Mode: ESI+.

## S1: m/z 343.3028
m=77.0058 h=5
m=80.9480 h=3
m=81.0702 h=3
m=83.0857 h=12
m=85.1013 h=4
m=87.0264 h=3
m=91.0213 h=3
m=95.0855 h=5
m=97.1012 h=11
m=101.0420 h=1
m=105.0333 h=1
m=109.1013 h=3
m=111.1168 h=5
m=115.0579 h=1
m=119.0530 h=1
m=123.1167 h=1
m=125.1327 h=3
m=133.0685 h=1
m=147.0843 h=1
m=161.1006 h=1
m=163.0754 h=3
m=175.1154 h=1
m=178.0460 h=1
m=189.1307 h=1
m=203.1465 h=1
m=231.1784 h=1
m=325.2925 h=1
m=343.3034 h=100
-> Tentative formulas, best first: C21H43OS+ (score 0.53, explains 87%). The first would be C21H42OS as [M+H]+. If C21H43OS+: main product ions: 325.2925 C21H41S+, 231.1784 C13H27OS+, 203.1465 C11H23OS+, 189.1307 C10H21OS+, 175.1154 C9H19OS+, 147.0843 C7H15OS+, 133.0685 C6H13OS+, 125.1327 C9H17+, 123.1167 C9H15+, 119.0530 C5H11OS+, 115.0579 C6H11S+, 111.1168 C8H15+, 109.1013 C8H13+, 101.0420 C5H9S+, 97.1012 C7H13+, 95.0855 C7H11+, 91.0213 C3H7OS+, 87.0264 C4H7S+, 85.1013 C6H13+, 83.0857 C6H11+, 81.0702 C6H9+, 77.0058 C2H5OS+. Retention time: 7.0 min.

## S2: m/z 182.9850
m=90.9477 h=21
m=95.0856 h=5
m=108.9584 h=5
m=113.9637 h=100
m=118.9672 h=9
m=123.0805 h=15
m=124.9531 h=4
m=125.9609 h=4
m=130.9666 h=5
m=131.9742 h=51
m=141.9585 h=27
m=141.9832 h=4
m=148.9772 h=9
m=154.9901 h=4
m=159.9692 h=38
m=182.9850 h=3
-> Likely inorganic or metal-containing ion. Retention time: 7.1 min.

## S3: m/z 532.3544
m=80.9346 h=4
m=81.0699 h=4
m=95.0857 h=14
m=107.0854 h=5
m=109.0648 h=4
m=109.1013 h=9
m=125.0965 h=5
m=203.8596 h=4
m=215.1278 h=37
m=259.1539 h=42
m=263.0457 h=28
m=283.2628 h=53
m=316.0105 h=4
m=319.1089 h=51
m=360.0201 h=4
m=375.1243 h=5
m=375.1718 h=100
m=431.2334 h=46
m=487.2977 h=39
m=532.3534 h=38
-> Mass differences fit C2H7N to 487.2977. Low-mass fragments fit 109.1013 C8H13+, 95.0857 C7H11+. Retention time: 7.1 min.

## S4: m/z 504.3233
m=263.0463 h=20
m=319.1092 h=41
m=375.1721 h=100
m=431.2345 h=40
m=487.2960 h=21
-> [M+NH4]+ of C29H43O4P; best candidate, uncertain: CC(C)(C)c1cc2c(c(C(C)(C)C)c1)OP(=O)(O)Oc1c(cc(C(C)(C)C)cc1C(C)(C)C)C2. Retention time: 7.2 min.
Structure candidates for C29H43O4P [M+NH4]+, most likely first: CC(C)(C)c1cc2c(c(C(C)(C)C)c1)OP(=O)(O)Oc1c(cc(C(C)(C)C)cc1C(C)(C)C)C2, p=63%; not listed, p=37%
Peaks: m/z 487.2960 C29H44O4P+ (NH3 lost); m/z 431.2345 C25H36O4P+ (C4H11N lost); m/z 375.1721 C21H28O4P+ (C8H19N lost); m/z 319.1092 C17H20O4P+ (C12H27N lost); m/z 263.0463 C13H12O4P+

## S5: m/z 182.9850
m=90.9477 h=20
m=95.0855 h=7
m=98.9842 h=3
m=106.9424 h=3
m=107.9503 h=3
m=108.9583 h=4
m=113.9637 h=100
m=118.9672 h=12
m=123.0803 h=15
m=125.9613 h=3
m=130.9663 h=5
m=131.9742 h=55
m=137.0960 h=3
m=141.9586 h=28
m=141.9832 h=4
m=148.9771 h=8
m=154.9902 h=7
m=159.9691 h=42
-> Likely inorganic or metal-containing ion. Retention time: 7.2 min.

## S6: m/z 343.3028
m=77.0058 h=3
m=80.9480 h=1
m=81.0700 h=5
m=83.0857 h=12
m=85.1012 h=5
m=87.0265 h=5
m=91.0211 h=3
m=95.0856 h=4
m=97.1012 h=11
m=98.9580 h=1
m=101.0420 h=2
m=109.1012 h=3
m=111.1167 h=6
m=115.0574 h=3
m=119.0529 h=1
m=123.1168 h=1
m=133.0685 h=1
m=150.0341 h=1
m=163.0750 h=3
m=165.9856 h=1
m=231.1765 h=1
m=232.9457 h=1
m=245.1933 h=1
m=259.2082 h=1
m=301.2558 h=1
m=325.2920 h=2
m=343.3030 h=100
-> Mass differences fit H2O to 325.2920. Tentative formulas, best first: C21H43OS+ (score 0.59, explains 91%). The first would be C21H42OS as [M+H]+. If C21H43OS+: fragments: 325.2920 C21H41S+, 301.2558 C18H37OS+, 259.2082 C15H31OS+, 245.1933 C14H29OS+, 133.0685 C6H13OS+, 123.1168 C9H15+, 119.0529 C5H11OS+, 115.0574 C6H11S+, 111.1167 C8H15+, 109.1012 C8H13+, 101.0420 C5H9S+, 97.1012 C7H13+, 95.0856 C7H11+, 91.0211 C3H7OS+, 87.0265 C4H7S+, 85.1012 C6H13+, 83.0857 C6H11+, 81.0700 C6H9+, 77.0058 C2H5OS+. Retention time: 7.2 min.

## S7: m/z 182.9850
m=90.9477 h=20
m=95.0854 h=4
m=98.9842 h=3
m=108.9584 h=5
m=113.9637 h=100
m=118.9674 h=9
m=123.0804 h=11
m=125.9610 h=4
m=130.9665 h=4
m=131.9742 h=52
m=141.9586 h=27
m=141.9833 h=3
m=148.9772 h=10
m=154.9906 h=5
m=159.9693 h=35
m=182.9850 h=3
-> Likely inorganic or metal-containing ion. Retention time: 7.3 min.

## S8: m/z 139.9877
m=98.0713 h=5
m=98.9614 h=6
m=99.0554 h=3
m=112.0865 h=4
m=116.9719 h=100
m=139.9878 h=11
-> Likely inorganic or metal-containing ion. This scan alone may not settle the call. Retention time: 7.4 min.

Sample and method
Source: Homo sapiens
Mass spectrometer: Q Exactive
Material: tooth powder
Extract: methanol-water (1:1)
Clinical group: no disease reported
Method: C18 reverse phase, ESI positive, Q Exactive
Title: phase2 1000 teeth
